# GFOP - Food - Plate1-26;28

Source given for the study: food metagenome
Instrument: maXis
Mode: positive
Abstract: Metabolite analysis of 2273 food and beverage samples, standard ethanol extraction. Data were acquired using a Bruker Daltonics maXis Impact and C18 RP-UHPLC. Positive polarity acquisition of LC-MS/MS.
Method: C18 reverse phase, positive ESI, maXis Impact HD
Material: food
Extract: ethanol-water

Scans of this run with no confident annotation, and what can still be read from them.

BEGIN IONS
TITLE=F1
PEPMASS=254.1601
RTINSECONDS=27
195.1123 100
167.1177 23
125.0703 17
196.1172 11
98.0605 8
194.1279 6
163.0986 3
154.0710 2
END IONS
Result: [M+H]+ of C11H19N5O2; a weak lead is Verpacamide A, NC(N)=NCCCC1NC(=O)C2CCCN2C1=O or something close to it.
Assigned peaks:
- 98.0605 C5H8NO+
- 125.0703 C6H9N2O+
- 167.1177 C9H15N2O+ (C2H5N3O lost)
- 194.1279 C10H16N3O+ (CH4N2O lost)
- 195.1123 C10H15N2O2+ (CH5N3 lost)
Structure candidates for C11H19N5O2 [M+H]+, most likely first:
- 58% Verpacamide A, NC(N)=NCCCC1NC(=O)C2CCCN2C1=O
- 42% other

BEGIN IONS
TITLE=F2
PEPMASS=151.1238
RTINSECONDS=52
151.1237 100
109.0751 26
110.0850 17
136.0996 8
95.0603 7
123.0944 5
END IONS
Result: The ion is C9H15N2+. This scan alone may not settle the call.

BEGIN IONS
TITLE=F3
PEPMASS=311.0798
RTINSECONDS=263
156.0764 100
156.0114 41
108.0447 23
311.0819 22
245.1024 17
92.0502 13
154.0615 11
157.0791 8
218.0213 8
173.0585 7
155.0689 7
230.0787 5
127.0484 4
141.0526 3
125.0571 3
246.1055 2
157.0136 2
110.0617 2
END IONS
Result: [M+H]+ of C12H14N4O4S, probably Sulfadimethoxine, COc1cc(NS(=O)(=O)c2ccc(N)cc2)nc(OC)n1.
Assigned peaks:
- 92.0502 C6H6N+ (piece *c1ccc(N)cc1)
- 108.0447 C6H6NO+
- 154.0615 C6H8N3O2+ (piece *Nc1cc(OC)nc(OC)n1)
- 156.0114 C6H6NO2S+ (piece *S(=O)(=O)c1ccc(N)cc1)
- 156.0764 C6H10N3O2+ (piece *Nc1cc(OC)nc(OC)n1)
- 245.1024 C12H13N4O2+ (H2O2S lost)
- 311.0819 C12H15N4O4S+ (precursor)
Structure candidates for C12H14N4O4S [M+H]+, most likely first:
- 79% Sulfadimethoxine, COc1cc(NS(=O)(=O)c2ccc(N)cc2)nc(OC)n1
- 9% sulphamoprine, COc1cc(OC)nc(NS(=O)(=O)c2ccc(N)cc2)n1
- 5% Sulfadoxine, COc1ncnc(NS(=O)(=O)c2ccc(N)cc2)c1OC
- 7% other

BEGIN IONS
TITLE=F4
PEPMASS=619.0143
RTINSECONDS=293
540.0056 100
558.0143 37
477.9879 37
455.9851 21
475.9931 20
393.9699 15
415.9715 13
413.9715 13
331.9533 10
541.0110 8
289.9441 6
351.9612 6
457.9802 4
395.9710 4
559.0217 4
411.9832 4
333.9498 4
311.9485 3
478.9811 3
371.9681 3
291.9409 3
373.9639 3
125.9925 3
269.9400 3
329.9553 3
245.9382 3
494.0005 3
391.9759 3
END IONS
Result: Likely inorganic or metal-containing ion.

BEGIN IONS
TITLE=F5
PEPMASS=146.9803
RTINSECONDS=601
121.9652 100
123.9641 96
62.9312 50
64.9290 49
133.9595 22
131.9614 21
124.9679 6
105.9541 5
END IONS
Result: Likely inorganic or metal-containing ion.

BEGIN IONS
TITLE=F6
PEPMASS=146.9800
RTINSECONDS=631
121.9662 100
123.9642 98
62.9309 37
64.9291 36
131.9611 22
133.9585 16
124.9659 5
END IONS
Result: Likely inorganic or metal-containing ion.

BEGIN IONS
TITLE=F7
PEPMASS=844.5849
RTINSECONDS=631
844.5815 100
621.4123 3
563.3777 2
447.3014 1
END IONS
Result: Ion formula probably C49H83NO8P+. This scan alone may not settle the call.

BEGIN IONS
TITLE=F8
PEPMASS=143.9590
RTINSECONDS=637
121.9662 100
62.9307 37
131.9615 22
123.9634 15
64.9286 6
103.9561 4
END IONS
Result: Likely inorganic or metal-containing ion.
